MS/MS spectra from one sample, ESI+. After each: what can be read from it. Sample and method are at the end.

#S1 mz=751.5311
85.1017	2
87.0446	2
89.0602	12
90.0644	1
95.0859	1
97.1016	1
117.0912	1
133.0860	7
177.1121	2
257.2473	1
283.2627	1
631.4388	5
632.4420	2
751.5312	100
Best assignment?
Small ions: 133.0860 C6H13O3+, 117.0912 C6H13O2+, 97.1016 C7H13+, 89.0602 C4H9O2+, 87.0446 C4H7O2+, 85.1017 C6H13+. Ranked ion formulas (unconfirmed): C38H75N2O12+ 0.13. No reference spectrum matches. tR 5.5 min.

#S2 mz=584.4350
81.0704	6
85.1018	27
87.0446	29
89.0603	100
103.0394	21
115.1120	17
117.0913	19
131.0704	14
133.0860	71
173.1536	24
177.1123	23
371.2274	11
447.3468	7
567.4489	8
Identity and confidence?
Ion C29H62NO10+, likely [M+NH4]+ of C29H58O10; structure open. Likely class: Carboxylic acids and derivatives. (p = 0.90). tR 5.6 min.
Assigned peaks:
- 371.2274: C16H35O9+
- 177.1123: C8H17O4+
- 173.1536: C10H21O2+
- 133.0860: C6H13O3+
- 131.0704: C6H11O3+
- 117.0913: C6H13O2+
- 115.1120: C7H15O+
- 103.0394: C4H7O3+
- 89.0603: C4H9O2+
- 87.0446: C4H7O2+
- 85.1018: C6H13+
- 81.0704: C6H9+
Possible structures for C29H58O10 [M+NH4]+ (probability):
- CCCCCCCCCCCCCOCCOCCOCCOCCOCCOCCOCCOCC(=O)O (0.41)
- not listed (0.59)

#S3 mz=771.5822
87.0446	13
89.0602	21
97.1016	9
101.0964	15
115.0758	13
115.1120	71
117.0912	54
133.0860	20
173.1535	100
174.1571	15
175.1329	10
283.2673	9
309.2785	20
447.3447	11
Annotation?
Ion C40H83O13+, likely [M+H]+ of C40H82O13; structure open. Likely class: Organooxygen compounds. (p = 0.80). tR 5.8 min.
Assigned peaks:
- 309.2785: C20H37O2+
- 175.1329: C9H19O3+
- 173.1535: C10H21O2+
- 133.0860: C6H13O3+
- 117.0912: C6H13O2+
- 115.1120: C7H15O+
- 115.0758: C6H11O2+
- 101.0964: C6H13O+
- 97.1016: C7H13+
- 89.0602: C4H9O2+
- 87.0446: C4H7O2+
Possible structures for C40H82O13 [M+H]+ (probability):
- CCCCOC(C)COC(C)COC(C)COC(C)COC(C)COC(C)COC(C)COC(C)COC(C)COC(C)COC(C)COC(C)CO (0.16)
- CCCCOCC(C)OCC(C)OCC(C)OCC(C)OCC(C)OCC(C)OCC(C)OCC(C)OCC(C)OCC(C)OCC(C)OCC(C)O (0.15)
- CCCCOCCCOCCCOCCCOCCCOCCCOCCCOCCCOCCCOCCCOCCCOCCCOCCCO (0.04)
- not listed (0.65)

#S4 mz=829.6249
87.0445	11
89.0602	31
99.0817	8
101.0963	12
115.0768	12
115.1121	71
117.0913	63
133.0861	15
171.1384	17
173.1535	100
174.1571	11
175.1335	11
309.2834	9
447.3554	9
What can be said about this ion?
Best ion formula, uncertain: C43H89O14+. This ion alone may not settle the call. (p = 0.82). tR 5.9 min.
Assigned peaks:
- 175.1335: C9H19O3+
- 173.1535: C10H21O2+
- 171.1384: C10H19O2+
- 133.0861: C6H13O3+
- 117.0913: C6H13O2+
- 115.1121: C7H15O+
- 101.0963: C6H13O+
- 89.0602: C4H9O2+
- 87.0445: C4H7O2+

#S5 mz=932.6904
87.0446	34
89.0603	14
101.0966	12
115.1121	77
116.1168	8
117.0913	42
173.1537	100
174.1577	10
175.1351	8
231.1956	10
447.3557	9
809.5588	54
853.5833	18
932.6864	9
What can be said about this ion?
Small ions: 173.1537 C10H21O2+, 117.0913 C6H13O2+, 115.1121 C7H15O+, 101.0966 C6H13O+, 89.0603 C4H9O2+, 87.0446 C4H7O2+. No formula scored well. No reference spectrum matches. tR 6.0 min.

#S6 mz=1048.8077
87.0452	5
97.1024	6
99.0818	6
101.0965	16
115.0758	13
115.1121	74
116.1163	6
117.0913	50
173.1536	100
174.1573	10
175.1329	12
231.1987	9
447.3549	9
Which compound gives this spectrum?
Small ions: 173.1536 C10H21O2+, 117.0913 C6H13O2+, 115.1121 C7H15O+, 115.0758 C6H11O2+, 101.0965 C6H13O+. No formula scored well. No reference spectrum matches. tR 6.1 min.

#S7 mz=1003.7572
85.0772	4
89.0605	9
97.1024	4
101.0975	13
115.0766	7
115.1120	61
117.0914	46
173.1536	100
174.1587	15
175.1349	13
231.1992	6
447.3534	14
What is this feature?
Small ions: 173.1536 C10H21O2+, 117.0914 C6H13O2+, 115.1120 C7H15O+. No formula scored well. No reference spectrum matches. tR 6.2 min.

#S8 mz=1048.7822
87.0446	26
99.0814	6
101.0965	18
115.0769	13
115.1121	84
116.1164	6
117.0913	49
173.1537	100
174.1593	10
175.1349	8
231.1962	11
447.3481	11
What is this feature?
Small ions: 173.1537 C10H21O2+, 117.0913 C6H13O2+, 115.1121 C7H15O+, 101.0965 C6H13O+, 87.0446 C4H7O2+. No formula scored well. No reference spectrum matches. tR 6.2 min.

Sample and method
Listed for the study as a whole: Homo sapiens, environmental samples
Mass spectrometer: Orbitrap (Q-Exactive)
Preparation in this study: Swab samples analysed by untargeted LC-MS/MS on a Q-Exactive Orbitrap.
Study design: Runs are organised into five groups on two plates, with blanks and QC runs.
Material: swab
